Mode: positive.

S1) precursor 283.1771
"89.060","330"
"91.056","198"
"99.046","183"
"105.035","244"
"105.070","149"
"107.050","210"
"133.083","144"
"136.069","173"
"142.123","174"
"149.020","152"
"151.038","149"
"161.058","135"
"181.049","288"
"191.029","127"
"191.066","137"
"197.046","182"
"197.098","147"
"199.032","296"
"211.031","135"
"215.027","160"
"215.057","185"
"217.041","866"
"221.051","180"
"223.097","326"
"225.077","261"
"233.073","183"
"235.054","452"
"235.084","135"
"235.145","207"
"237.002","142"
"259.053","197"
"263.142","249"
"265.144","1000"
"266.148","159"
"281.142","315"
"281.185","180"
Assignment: Small ions: 89.060 C4H9O2+. Formula: undetermined. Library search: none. Observed at 1.8 min.

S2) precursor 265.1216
"84.045","393" C4H6NO+
"91.055","421" C7H7+
"98.977","74"
"105.046","32"
"117.069","57" C9H9+
"120.085","53"
"121.067","45" C8H9O+
"129.066","40"
"130.051","1000" C5H8NO3+
"131.057","60"
"135.036","32"
"136.077","121" C8H10NO+
"143.086","35"
"144.993","44"
"145.028","38"
"147.080","107"
"159.117","45" C12H15+
"169.047","42"
"175.115","33"
"179.003","33"
"197.014","41"
"197.040","72"
"201.050","32"
"205.075","33"
"215.023","34"
"217.043","67"
"218.045","31"
"219.059","36"
"219.083","46"
"234.955","92"
"235.048","39"
"244.941","44"
"247.108","33"
"252.969","36"
"259.042","39"
"261.034","39"
Assignment: Tentatively Phenylacetylglutamine, NC(=O)CCC(NC(=O)Cc1ccccc1)C(=O)O or a related isomer (C13H16N2O4, [M+H]+). Confidence 0.69. Observed at 1.8 min.
Possible structures for C13H16N2O4 [M+H]+ (probability): Phenylacetylglutamine, NC(=O)CCC(NC(=O)Cc1ccccc1)C(=O)O: 0.24 | none of these: 0.76

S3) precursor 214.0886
"84.082","55"
"84.961","139"
"93.072","62" C7H9+
"95.044","62"
"105.038","63"
"106.038","120"
"107.050","120" C7H7O+
"123.045","78" C7H7O2+
"135.086","61"
"140.048","83"
"143.073","71"
"144.083","152" C10H10N+
"145.019","66"
"147.034","55"
"154.068","574" C11H8N+
"155.065","98"
"165.023","55"
"167.075","212"
"168.082","1000" C12H10N+
"168.980","65"
"169.087","222"
"170.101","53"
"173.049","55"
"179.007","73"
"185.106","55"
"196.078","53" C13H10NO+
"201.043","54"
Assignment: Ion C13H12NO2+, likely [M+H]+ of C13H11NO2; structure open. A better scan would help confirm this. Confidence 0.88. Observed at 1.8 min.
Possible structures for C13H11NO2 [M+H]+ (probability): 5-(1H-indol-3-yl)penta-2,4-dienoic acid, O=C(O)C=CC=Cc1c[nH]c2ccccc12: 0.07 | 2-(3H-pyrrolo[1,2-a]indol-3-yl)acetic acid, O=C(O)CC1C=Cn2c1cc1ccccc12: 0.04 | none of these: 0.89

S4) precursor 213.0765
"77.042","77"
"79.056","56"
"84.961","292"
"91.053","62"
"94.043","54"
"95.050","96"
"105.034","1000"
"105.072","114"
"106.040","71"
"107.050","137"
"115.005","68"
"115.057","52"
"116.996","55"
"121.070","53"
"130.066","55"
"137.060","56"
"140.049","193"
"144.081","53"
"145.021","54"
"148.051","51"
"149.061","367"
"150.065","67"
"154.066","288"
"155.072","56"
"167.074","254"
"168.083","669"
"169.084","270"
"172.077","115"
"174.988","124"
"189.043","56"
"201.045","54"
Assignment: Ion formula probably C10H13O5+. Observed at 1.9 min.

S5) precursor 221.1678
"81.071","37"
"82.066","73" C5H8N+
"84.960","37"
"91.056","51" C7H7+
"105.070","51" C8H9+
"108.082","62" C7H10N+
"118.068","39"
"120.083","43" C8H10N+
"122.097","83" C8H12N+
"128.061","35"
"129.071","120" C10H9+
"130.066","142"
"131.075","604"
"132.079","62"
"134.098","170" C9H12N+
"144.082","89" C10H10N+
"145.024","54"
"145.078","85"
"146.098","1000" C10H12N+
"147.100","82"
"148.067","58"
"156.084","39"
"159.095","105" C10H11N2+
"160.102","559"
"161.108","152"
"163.124","59" C10H15N2+
"171.107","207"
"173.109","67"
"175.126","66" C11H15N2+
"177.142","47" C11H17N2+
"179.007","42"
"186.130","133" C13H16N+
"188.133","91"
"203.156","117" C13H19N2+
"215.028","68"
"221.170","37"
Assignment: Ion formula probably C13H21N2O+. A better scan would help confirm this. Confidence 0.78. Observed at 2.0 min.

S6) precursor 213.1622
"81.046","185" C4H5N2+
"82.053","260"
"83.061","59" C4H7N2+
"84.961","113"
"95.060","185" C5H7N2+
"96.069","41"
"98.977","30"
"105.034","281" C7H5O+
"106.038","26"
"109.077","44" C6H9N2+
"111.055","53" C5H7N2O+
"121.077","48"
"122.084","43"
"123.091","33"
"125.025","51"
"125.059","24"
"128.985","24"
"133.077","27"
"142.986","39"
"149.062","130"
"151.122","37"
"153.022","39"
"154.064","23"
"165.140","676" C10H17N2+
"166.143","101"
"170.099","27"
"170.969","26"
"172.078","54"
"174.985","28"
"175.125","36"
"177.141","135" C11H17N2+
"193.136","1000"
"194.140","153"
"195.151","191" C11H19N2O+
"211.147","156"
"213.162","78" C11H21N2O2+ (precursor)
Assignment: Ion C11H21N2O2+, likely [M+H]+ of C11H20N2O2; structure open. Confidence 0.97. Observed at 2.1 min.

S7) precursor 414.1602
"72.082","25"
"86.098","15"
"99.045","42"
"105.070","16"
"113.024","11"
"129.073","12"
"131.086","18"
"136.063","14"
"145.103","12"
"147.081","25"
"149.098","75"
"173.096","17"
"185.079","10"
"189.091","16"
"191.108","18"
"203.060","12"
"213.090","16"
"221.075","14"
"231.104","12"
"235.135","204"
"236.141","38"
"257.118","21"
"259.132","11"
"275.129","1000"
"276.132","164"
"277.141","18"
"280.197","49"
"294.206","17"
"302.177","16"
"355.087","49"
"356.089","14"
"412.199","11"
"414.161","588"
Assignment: Formula: undetermined. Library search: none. Observed at 2.2 min.

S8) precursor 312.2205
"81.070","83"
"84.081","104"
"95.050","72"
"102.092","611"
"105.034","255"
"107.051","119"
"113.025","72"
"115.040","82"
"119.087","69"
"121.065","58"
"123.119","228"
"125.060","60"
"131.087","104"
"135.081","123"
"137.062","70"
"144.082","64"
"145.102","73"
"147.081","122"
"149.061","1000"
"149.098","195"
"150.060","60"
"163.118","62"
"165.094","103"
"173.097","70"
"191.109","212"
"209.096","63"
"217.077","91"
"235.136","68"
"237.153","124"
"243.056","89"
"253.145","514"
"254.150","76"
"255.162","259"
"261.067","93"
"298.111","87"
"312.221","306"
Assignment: Small ions: 123.119 C9H15+, 113.025 C5H5O3+, 84.081 C5H10N+. Ranked ion formulas (unconfirmed): C17H30NO4+, score 0.24. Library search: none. Observed at 2.3 min.

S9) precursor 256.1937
"79.056","40" C6H7+
"84.961","38"
"93.072","33" C7H9+
"94.067","51" C6H8N+
"96.080","68" C6H10N+
"99.043","32" C5H7O2+
"107.048","40" C7H7O+
"108.068","36"
"108.082","45" C7H10N+
"110.069","59"
"110.097","32" C7H12N+
"121.067","42" C8H9O+
"122.099","35" C8H12N+
"128.988","41"
"135.082","44" C9H11O+
"135.119","57" C10H15+
"137.071","36"
"171.035","41"
"177.094","34"
"181.048","51"
"185.072","39"
"191.156","65"
"207.060","31"
"210.057","48"
"216.941","37"
"219.152","59"
"220.171","386" C14H22NO+
"221.175","56"
"234.954","237"
"236.956","39"
"237.129","31"
"237.161","77"
"238.184","742" C14H24NO2+
"239.184","131"
"252.966","82"
"256.194","1000" C14H26NO3+ (precursor)
Assignment: Ion C14H26NO3+, likely [M+H]+ of C14H25NO3; structure open. A better scan would help confirm this. Confidence 0.87. Observed at 2.4 min.

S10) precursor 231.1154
"74.023","14"
"84.082","18"
"95.049","27"
"99.045","17"
"105.070","14"
"111.082","15"
"115.055","68" C9H7+
"117.059","36"
"118.066","67" C8H8N+
"129.071","19"
"130.066","181" C9H8N+
"131.071","30"
"142.067","43" C10H8N+
"143.074","496"
"144.081","114" C10H10N+
"146.061","127" C9H8NO+
"154.066","120" C11H8N+
"154.124","15"
"155.073","34"
"156.083","138" C11H10N+
"157.090","103"
"158.098","1000" C11H12N+
"159.101","61"
"167.074","46"
"168.083","384" C12H10N+
"169.087","63"
"170.064","17"
"172.078","30"
"182.089","24"
"183.094","568" C12H11N2+
"184.096","74"
"188.074","49" C11H10NO2+
"196.079","19"
"214.089","29"
"215.085","22"
"229.101","49"
Assignment: [M+H]+ of C13H14N2O2; best candidate, uncertain: Tetrahydroharman-3-carboxylic acid, CC1NC(C(=O)O)Cc2c1[nH]c1ccccc21. A better scan would help confirm this. Confidence 0.67. Observed at 2.4 min.
Possible structures for C13H14N2O2 [M+H]+ (probability): Tetrahydroharman-3-carboxylic acid, CC1NC(C(=O)O)Cc2c1[nH]c1ccccc21: 0.67 | CC1NCC(C(=O)O)c2c1[nH]c1ccccc21: 0.06 | none of these: 0.27

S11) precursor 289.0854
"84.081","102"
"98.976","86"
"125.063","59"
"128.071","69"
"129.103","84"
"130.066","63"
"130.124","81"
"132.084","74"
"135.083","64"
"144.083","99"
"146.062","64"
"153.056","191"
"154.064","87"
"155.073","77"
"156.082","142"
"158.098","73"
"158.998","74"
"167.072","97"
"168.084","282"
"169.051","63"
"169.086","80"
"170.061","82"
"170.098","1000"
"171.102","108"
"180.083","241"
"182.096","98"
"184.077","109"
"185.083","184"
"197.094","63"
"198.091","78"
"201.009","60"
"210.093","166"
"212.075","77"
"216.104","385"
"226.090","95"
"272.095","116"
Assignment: Reads as calcium adduct ion (CaC10H19NO6+). Confidence 0.50. Observed at 2.5 min.

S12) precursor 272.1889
"70.066","81" C4H8N+
"79.055","100" C6H7+
"81.071","276" C6H9+
"84.082","277" C5H10N+
"91.057","81" C7H7+
"95.050","151" C6H7O+
"103.051","113"
"107.050","726" C7H7O+
"115.041","308" C5H7O3+
"115.075","144" C6H11O2+
"120.082","1000" C8H10N+
"121.083","124"
"123.117","479" C9H15+
"125.061","117" C7H9O2+
"130.069","124"
"132.082","83" C9H10N+
"135.083","85" C9H11O+
"137.061","117" C8H9O2+
"149.061","104" C9H9O2+
"153.055","239"
"154.065","108"
"166.088","180"
"171.036","78"
"172.132","93"
"185.083","132" C9H13O4+
"199.075","109"
"201.044","87"
"202.022","113"
"220.029","89"
"228.160","104" C12H22NO3+
"234.955","203"
"238.040","126"
"240.061","86"
"248.021","98"
"270.145","98"
"272.191","466" C14H26NO4+ (precursor)
Assignment: Ion formula probably C14H26NO4+. A better scan would help confirm this. Confidence 0.67. Observed at 2.5 min.
Possible structures for C14H25NO4 [M+H]+ (probability): CC1(C)CC(OC(=O)CCCC(=O)O)CC(C)(C)N1: 0.25 | COC(=O)CCC(=O)OC1CC(C)(C)NC(C)(C)C1: 0.15 | CC(CC(=O)OC1CC(C)(C)NC(C)(C)C1)C(=O)O: 0.03 | none of these: 0.57

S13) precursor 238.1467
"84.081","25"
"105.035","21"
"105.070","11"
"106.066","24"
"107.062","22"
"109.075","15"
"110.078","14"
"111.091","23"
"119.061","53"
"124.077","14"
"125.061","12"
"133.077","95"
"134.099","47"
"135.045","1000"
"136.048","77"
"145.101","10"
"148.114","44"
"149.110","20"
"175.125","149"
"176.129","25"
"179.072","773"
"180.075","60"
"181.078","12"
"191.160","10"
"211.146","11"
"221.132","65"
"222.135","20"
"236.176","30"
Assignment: Precursor loses C3H9N to 179.072. Ranked ion formulas (unconfirmed): C13H20NO3+, score 0.18. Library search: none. Observed at 2.5 min.

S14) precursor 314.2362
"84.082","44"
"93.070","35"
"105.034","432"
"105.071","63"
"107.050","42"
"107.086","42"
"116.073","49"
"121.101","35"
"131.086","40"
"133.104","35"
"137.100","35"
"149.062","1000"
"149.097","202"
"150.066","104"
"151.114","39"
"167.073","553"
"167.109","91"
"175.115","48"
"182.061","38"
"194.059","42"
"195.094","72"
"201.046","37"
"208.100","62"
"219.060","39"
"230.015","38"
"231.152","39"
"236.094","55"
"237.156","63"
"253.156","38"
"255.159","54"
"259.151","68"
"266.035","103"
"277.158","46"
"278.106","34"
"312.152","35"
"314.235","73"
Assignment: Ranked ion formulas (unconfirmed): C17H32NO4+, score 0.30. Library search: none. Observed at 2.5 min.

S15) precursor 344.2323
"86.097","15"
"87.045","48" C4H7O2+
"89.060","1000" C4H9O2+
"90.063","37"
"95.050","13"
"104.053","15"
"105.035","106" C7H5O+
"107.071","28"
"110.037","15"
"110.071","26"
"133.087","840" C6H13O3+
"134.092","50"
"137.064","15"
"145.007","41"
"147.005","20"
"151.098","33"
"154.074","23"
"155.119","15"
"163.077","86" C10H11O2+
"164.082","23"
"177.114","234" C8H17O4+
"178.124","18"
"179.088","16"
"185.079","14"
"195.121","27"
"221.139","19"
"239.152","45" C10H23O6+
"258.047","15"
"259.052","15"
"263.044","19"
"266.039","17"
"283.179","35"
"294.054","20"
"327.205","157" C14H31O8+
"328.205","13"
"342.200","19"
Assignment: [M+NH4]+ of C14H30O8; best candidate, uncertain: heptaethylene glycol, OCCOCCOCCOCCOCCOCCOCCO. A better scan would help confirm this. Confidence 0.68. Observed at 2.5 min.
Possible structures for C14H30O8 [M+NH4]+ (probability): heptaethylene glycol, OCCOCCOCCOCCOCCOCCOCCO: 0.68 | none of these: 0.32

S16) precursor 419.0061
"81.035","172" C5H5O+
"85.029","568" C4H5O2+
"109.030","191" C6H5O2+
"110.976","242" C3H5Cl2+
"117.011","166" C5H6ClO+
"121.006","213"
"123.003","198"
"127.040","280" C6H7O3+
"128.988","206" C3H7Cl2O+
"145.007","309"
"147.000","292" C9H4Cl+
"158.999","322"
"163.017","456"
"165.014","300"
"170.998","171"
"177.009","317"
"182.979","265" C9H5Cl2+
"182.999","437"
"189.009","314"
"198.995","360"
"200.995","827"
"218.978","251"
"219.021","1000"
"221.021","790"
"223.019","177" C11H8ClO3+
"236.987","660"
"237.032","872"
"238.987","887"
"240.985","372" C11H7Cl2O2+
"254.999","297"
"269.178","300"
"272.964","238"
"273.033","174" C9H15Cl2O5+
"290.997","230" C9H14Cl3O4+
"309.010","451" C9H16Cl3O5+
"419.009","743" C12H19Cl3NaO8+ (precursor)
Assignment: Tentatively Sucralose, OCC1OC(OC2(CCl)OC(CCl)C(O)C2O)C(O)C(O)C1Cl or a related isomer (C12H19Cl3O8, [M+Na]+). A better scan would help confirm this. Confidence 0.65. Observed at 2.6 min.
Possible structures for C12H19Cl3O8 [M+Na]+ (probability): Sucralose, OCC1OC(OC2(CCl)OC(CCl)C(O)C2O)C(O)C(O)C1Cl: 0.20 | OC1C(CCl)OC(OC2(CCl)OC(CCl)C(O)C2O)C(O)C1O: 0.11 | OCC1OC(CCl)(OC2OC(CCl)C(Cl)C(O)C2O)C(O)C1O: 0.08 | OCC1(OC2OC(CCl)C(Cl)C(O)C2O)OC(CCl)C(O)C1O: 0.07 | CC1(OC2OC(CO)C(Cl)C(O)C2O)OC(C(Cl)Cl)C(O)C1O: 0.05 | none of these: 0.49

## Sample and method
Organism or sample type: Homo sapiens
Instrument: impact
Clinical group: type 1 diabetes
Method: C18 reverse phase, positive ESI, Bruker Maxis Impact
Material: feces
Extract: methanol-water (1:1)
Dataset: SEED Grants - - Fecal
